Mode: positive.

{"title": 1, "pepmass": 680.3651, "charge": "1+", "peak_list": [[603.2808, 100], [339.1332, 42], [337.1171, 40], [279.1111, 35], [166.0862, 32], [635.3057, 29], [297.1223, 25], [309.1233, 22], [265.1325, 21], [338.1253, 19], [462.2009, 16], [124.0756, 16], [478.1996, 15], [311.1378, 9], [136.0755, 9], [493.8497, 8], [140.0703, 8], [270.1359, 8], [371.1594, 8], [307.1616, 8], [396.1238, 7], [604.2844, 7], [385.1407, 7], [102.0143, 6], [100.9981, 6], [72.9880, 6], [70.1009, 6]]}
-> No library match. No confident formula. Losses from the precursor: C2H7N to 635.3057. Low-mass fragments fit 140.0703 C7H10NO2+, 136.0755 C8H10NO+, 124.0756 C7H10NO+. Retention time: 5.1 min.

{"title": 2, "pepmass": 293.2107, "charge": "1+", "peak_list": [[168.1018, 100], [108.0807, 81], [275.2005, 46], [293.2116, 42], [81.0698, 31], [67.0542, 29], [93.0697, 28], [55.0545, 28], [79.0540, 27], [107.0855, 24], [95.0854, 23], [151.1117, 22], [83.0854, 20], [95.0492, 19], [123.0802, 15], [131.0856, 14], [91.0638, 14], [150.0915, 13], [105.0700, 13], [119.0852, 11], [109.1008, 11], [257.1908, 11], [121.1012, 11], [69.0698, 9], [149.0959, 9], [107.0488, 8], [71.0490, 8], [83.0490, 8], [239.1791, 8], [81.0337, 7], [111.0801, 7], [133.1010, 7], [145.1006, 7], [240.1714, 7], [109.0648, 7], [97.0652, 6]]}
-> The ion is C18H29O3+. Likely class: Fatty Acyls. Retention time: 5.1 min.
Assigned peaks: m/z 293.2116 C18H29O3+ (precursor) | m/z 275.2005 C18H27O2+ | m/z 257.1908 C18H25O+ | m/z 239.1791 C18H23+ | m/z 151.1117 C10H15O+ | m/z 149.0959 C10H13O+ | m/z 145.1006 C11H13+ | m/z 133.1010 C10H13+ | m/z 131.0856 C10H11+ | m/z 123.0802 C8H11O+ | m/z 121.1012 C9H13+ | m/z 119.0852 C9H11+ | m/z 111.0801 C7H11O+ | m/z 109.1008 C8H13+ | m/z 109.0648 C7H9O+ | m/z 107.0855 C8H11+ | m/z 107.0488 C7H7O+ | m/z 105.0700 C8H9+ | m/z 97.0652 C6H9O+ | m/z 95.0854 C7H11+ | m/z 95.0492 C6H7O+ | m/z 93.0697 C7H9+ | m/z 83.0854 C6H11+ | m/z 83.0490 C5H7O+ | m/z 81.0698 C6H9+ | m/z 81.0337 C5H5O+ | m/z 79.0540 C6H7+ | m/z 71.0490 C4H7O+ | m/z 69.0698 C5H9+ | m/z 67.0542 C5H7+ | m/z 55.0545 C4H7+

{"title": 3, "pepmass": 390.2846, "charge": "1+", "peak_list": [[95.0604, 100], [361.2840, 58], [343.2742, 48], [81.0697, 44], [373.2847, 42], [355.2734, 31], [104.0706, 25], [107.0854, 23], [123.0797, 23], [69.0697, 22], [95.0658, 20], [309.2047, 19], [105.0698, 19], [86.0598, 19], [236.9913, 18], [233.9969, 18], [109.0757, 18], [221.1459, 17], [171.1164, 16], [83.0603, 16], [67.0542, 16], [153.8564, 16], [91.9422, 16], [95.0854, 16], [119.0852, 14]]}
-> The ion is C20H40NO6+. A better scan would help confirm this. Retention time: 5.1 min.

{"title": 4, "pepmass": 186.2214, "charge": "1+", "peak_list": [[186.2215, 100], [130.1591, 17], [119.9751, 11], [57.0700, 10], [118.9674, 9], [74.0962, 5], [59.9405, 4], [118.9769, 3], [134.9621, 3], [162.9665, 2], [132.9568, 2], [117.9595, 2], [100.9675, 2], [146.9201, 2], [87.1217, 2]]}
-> The ion is C12H28N+. Retention time: 5.1 min.

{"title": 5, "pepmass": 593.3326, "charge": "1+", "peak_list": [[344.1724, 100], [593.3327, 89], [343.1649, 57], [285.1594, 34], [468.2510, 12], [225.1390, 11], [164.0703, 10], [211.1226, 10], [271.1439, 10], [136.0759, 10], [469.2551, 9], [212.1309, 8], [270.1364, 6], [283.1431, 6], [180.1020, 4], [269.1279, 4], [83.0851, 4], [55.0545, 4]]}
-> Ion C33H45N4O6+, likely [M+H]+ of C33H44N4O6; structure open. Likely class: Tetrapyrroles and derivatives. Retention time: 5.2 min.
Assigned peaks: m/z 593.3327 C33H45N4O6+ (precursor) | m/z 468.2510 C28H36O6+• | m/z 344.1724 C19H24N2O4+• | m/z 343.1649 C19H23N2O4+ | m/z 285.1594 C17H21N2O2+ | m/z 283.1431 C17H19N2O2+ | m/z 271.1439 C16H19N2O2+ | m/z 269.1279 C16H17N2O2+ | m/z 225.1390 C15H17N2+ | m/z 211.1226 C14H15N2+ | m/z 180.1020 C10H14NO2+ | m/z 164.0703 C9H10NO2+ | m/z 136.0759 C8H10NO+
Ranked candidates for C33H44N4O6 [M+H]+: CCC1=C(C)C(CC2=NC(=Cc3[nH]c(CC4NC(=O)C(C)C4CC)c(C)c3CCC(=O)O)C(CCC(=O)O)=C2C)NC1=O (in silico) (0.17) | not listed (0.83)

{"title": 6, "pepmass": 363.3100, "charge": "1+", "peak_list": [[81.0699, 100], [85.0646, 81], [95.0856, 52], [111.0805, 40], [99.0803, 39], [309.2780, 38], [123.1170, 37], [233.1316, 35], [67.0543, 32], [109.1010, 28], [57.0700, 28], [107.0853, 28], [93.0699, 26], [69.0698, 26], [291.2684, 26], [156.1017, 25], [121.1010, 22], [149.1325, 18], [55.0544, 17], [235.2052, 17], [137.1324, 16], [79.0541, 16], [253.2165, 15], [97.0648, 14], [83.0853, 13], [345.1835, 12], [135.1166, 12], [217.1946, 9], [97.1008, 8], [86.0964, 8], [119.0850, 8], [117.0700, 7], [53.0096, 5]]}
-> Ion formula probably C20H43O5+. Retention time: 5.2 min.
Assigned peaks: m/z 309.2780 C20H37O2+ | m/z 291.2684 C20H35O+ | m/z 149.1325 C11H17+ | m/z 137.1324 C10H17+ | m/z 135.1166 C10H15+ | m/z 123.1170 C9H15+ | m/z 121.1010 C9H13+ | m/z 119.0850 C9H11+ | m/z 117.0700 C9H9+ | m/z 111.0805 C7H11O+ | m/z 109.1010 C8H13+ | m/z 107.0853 C8H11+ | m/z 99.0803 C6H11O+ | m/z 97.1008 C7H13+ | m/z 97.0648 C6H9O+ | m/z 95.0856 C7H11+ | m/z 93.0699 C7H9+ | m/z 85.0646 C5H9O+ | m/z 83.0853 C6H11+ | m/z 81.0699 C6H9+ | m/z 79.0541 C6H7+ | m/z 69.0698 C5H9+ | m/z 67.0543 C5H7+ | m/z 57.0700 C4H9+ | m/z 55.0544 C4H7+

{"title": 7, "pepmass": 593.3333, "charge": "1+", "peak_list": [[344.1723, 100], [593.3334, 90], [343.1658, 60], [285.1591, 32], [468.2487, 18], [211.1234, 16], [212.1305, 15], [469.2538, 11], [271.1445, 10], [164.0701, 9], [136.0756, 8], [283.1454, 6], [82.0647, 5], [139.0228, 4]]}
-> Ion C33H45N4O6+, likely [M+H]+ of C33H44N4O6; structure open. Likely class: Tetrapyrroles and derivatives. Retention time: 5.2 min.
Assigned peaks: m/z 593.3334 C33H45N4O6+ (precursor) | m/z 468.2487 C26H34N3O5+ | m/z 344.1723 C19H24N2O4+• | m/z 343.1658 C19H23N2O4+ | m/z 285.1591 C17H21N2O2+ | m/z 271.1445 C16H19N2O2+ | m/z 212.1305 C14H16N2+• | m/z 211.1234 C14H15N2+ | m/z 164.0701 C9H10NO2+ | m/z 139.0228 C3H7O6+ | m/z 136.0756 C8H10NO+ | m/z 82.0647 C5H8N+
Ranked candidates for C33H44N4O6 [M+H]+: CCC1=C(C)C(CC2=NC(=Cc3[nH]c(CC4NC(=O)C(C)C4CC)c(C)c3CCC(=O)O)C(CCC(=O)O)=C2C)NC1=O (in silico) (0.17) | not listed (0.83)

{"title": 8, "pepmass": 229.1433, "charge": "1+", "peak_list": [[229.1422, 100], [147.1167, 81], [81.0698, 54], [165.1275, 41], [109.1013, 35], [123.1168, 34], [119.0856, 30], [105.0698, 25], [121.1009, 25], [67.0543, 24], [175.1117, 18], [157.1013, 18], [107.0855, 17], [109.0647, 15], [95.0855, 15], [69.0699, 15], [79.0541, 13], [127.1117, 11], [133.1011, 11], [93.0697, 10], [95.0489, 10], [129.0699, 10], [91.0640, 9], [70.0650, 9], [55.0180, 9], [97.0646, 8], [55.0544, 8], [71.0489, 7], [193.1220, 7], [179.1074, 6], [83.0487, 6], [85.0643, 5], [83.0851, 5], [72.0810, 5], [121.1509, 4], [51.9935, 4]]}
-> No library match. No confident formula. Losses from the precursor: 3 H2O to 175.1117, CH2O2 + H2O to 165.1275. Low-mass fragments fit 165.1275 C11H17O+, 127.1117 C8H15O+, 123.1168 C9H15+, 121.1009 C9H13+, 109.1013 C8H13+, 109.0647 C7H9O+, 107.0855 C8H11+, 97.0646 C6H9O+, 95.0855 C7H11+, 95.0489 C6H7O+, 93.0697 C7H9+, 83.0851 C6H11+, 83.0487 C5H7O+, 81.0698 C6H9+, 79.0541 C6H7+, 72.0810 C4H10N+, 71.0489 C4H7O+, 70.0650 C4H8N+, 69.0699 C5H9+, 67.0543 C5H7+, 55.0544 C4H7+, 55.0180 C3H3O+. Retention time: 5.3 min.

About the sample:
Organism: Mus musculus
MS platform: Q Exactive
This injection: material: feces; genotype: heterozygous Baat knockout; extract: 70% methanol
Data set: BAAT knockout mouse metabolome
